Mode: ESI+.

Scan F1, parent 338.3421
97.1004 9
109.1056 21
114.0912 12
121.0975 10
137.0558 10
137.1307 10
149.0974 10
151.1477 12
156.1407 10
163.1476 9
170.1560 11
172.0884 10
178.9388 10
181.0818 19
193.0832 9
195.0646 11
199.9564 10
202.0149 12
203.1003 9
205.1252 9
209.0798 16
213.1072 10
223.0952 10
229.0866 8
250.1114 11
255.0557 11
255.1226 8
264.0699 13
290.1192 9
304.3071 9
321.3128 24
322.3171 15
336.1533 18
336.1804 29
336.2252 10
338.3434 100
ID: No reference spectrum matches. No confident formula. Small ions: 151.1477 C11H19+, 121.0975 C4H13N2O2+, 114.0912 C6H12NO+, 97.1004 C7H13+. Retention time: 817 s.

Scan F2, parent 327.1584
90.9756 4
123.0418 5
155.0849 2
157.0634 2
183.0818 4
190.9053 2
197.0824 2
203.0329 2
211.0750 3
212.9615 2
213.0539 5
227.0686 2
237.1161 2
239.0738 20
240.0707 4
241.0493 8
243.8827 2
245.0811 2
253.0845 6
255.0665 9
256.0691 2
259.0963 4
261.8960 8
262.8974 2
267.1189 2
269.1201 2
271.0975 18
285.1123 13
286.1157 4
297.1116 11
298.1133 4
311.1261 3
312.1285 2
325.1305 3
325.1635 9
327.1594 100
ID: The ion is C20H23O4+. This scan alone may not settle the call. Retention time: 822 s.

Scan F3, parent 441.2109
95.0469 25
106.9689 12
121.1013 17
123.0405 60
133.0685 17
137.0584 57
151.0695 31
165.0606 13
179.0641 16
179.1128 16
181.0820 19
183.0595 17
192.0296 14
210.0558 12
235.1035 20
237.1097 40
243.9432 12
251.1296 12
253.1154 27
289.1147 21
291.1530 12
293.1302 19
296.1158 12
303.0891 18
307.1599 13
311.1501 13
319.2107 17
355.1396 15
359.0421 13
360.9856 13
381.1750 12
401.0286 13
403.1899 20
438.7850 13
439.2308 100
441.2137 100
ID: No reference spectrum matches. No confident formula. Small ions: 121.1013 C9H13+. Retention time: 825 s.

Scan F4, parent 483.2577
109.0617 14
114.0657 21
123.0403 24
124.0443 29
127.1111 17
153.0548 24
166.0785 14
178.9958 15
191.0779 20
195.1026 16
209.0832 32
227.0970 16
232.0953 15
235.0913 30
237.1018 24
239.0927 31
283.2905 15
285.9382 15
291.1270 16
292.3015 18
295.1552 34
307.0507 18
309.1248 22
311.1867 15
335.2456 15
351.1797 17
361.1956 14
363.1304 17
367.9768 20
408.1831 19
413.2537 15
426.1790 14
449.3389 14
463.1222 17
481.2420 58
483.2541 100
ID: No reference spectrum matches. No confident formula. Small ions: 153.0548 C8H9O3+, 114.0657 C4H8N3O+. Retention time: 821 s.

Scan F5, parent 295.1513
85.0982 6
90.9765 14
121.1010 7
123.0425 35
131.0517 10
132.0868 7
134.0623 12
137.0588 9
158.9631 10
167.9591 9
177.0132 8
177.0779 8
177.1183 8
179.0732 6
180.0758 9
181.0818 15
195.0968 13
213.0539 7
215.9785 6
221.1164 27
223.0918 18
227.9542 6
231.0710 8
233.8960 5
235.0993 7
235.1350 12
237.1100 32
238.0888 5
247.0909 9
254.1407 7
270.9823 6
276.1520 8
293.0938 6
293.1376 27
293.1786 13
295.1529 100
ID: Best ion formula, uncertain: C14H24NaO5+. This scan alone may not settle the call. Retention time: 814 s.

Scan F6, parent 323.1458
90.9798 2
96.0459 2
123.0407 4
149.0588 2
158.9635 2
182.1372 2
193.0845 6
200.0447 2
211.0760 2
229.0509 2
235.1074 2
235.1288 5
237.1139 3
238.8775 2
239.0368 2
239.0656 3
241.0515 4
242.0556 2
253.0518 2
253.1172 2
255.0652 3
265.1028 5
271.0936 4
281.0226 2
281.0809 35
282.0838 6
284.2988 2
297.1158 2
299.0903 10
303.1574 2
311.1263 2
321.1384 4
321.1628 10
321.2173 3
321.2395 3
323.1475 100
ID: Best ion formula, uncertain: C15H24NaO6+. The call may need more than this one scan. Retention time: 828 s.

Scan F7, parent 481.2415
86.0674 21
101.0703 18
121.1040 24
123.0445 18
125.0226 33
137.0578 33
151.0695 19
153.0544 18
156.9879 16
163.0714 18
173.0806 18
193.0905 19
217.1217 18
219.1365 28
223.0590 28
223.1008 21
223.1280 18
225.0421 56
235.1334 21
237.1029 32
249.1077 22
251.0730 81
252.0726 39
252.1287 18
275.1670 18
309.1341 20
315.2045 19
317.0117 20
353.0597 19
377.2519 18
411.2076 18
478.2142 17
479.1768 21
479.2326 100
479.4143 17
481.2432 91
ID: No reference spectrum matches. No confident formula. Small ions: 153.0544 C8H9O3+, 123.0445 C7H7O2+, 101.0703 C4H9N2O+. Retention time: 820 s.

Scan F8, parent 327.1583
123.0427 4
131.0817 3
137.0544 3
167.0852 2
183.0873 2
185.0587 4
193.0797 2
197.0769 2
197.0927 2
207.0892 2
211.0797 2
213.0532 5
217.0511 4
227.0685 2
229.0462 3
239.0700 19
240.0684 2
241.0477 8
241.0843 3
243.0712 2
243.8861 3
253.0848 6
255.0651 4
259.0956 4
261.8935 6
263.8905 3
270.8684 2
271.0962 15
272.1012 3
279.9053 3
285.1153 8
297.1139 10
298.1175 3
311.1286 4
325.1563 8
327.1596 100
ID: The ion is C20H23O4+. This scan alone may not settle the call. Retention time: 823 s.

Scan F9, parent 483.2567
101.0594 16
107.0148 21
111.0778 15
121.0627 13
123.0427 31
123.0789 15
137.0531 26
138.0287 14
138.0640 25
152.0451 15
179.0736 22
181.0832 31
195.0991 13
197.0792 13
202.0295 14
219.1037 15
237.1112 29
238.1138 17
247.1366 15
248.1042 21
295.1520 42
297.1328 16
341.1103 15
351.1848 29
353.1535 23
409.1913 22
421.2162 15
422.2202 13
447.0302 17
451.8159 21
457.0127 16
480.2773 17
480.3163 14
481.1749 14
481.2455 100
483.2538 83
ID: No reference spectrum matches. No confident formula. Small ions: 152.0451 C6H6N3O2+, 101.0594 C5H9O2+. Retention time: 817 s.

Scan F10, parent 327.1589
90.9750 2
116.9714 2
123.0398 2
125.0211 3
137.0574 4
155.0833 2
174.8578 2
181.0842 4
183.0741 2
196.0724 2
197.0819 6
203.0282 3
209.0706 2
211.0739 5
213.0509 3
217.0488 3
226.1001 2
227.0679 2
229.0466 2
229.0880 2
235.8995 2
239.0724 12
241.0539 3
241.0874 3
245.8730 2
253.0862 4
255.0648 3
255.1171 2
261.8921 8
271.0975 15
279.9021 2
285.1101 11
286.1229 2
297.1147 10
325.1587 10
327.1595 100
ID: C20H23O4+; most likely C20H22O4 as [M+H]+. No structure assigned. Retention time: 826 s.

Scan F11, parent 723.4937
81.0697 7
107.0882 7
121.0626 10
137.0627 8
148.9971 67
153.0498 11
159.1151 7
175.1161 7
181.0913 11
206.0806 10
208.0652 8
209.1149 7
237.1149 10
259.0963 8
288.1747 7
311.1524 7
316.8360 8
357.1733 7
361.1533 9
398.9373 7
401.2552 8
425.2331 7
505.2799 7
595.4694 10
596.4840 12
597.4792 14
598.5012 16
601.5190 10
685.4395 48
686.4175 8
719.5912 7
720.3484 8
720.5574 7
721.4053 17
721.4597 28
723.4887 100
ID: Best ion formula, uncertain: C39H73NaO8P+. This scan alone may not settle the call. Retention time: 828 s.

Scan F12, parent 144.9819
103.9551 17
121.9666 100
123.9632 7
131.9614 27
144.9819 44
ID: Reads as inorganic or metal-containing ion. Retention time: 814 s.

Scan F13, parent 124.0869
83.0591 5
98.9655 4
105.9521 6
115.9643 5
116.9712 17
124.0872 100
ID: Best ion formula, uncertain: C6H10N3+. Retention time: 822 s.

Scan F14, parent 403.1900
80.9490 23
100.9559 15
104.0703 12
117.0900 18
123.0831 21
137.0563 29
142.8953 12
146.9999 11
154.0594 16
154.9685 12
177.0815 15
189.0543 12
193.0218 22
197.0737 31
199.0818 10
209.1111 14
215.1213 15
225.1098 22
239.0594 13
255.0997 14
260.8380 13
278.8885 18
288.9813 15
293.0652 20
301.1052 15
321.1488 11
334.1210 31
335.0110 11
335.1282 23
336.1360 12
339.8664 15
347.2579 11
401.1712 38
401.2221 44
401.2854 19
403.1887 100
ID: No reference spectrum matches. No confident formula. Mass differences fit C5H8 to 335.1282. Small ions: 104.0703 C4H10NO2+. Retention time: 814 s.

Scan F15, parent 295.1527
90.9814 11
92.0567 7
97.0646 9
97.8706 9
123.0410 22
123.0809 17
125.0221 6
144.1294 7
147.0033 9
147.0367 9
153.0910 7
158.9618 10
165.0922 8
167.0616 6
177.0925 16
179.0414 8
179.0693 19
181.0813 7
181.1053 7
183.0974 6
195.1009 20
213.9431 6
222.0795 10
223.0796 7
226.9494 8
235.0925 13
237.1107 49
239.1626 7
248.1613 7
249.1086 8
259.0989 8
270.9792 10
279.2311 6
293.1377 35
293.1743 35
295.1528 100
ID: Best ion formula, uncertain: C14H24NaO5+. This scan alone may not settle the call. Retention time: 817 s.

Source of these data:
Species: Citrus sinensis
Instrument: maXis 4G
Preparation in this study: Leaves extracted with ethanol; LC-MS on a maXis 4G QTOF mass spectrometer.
Extract: ethanol
Method: maXis 4G LC-MS
Material: leaf
Dataset: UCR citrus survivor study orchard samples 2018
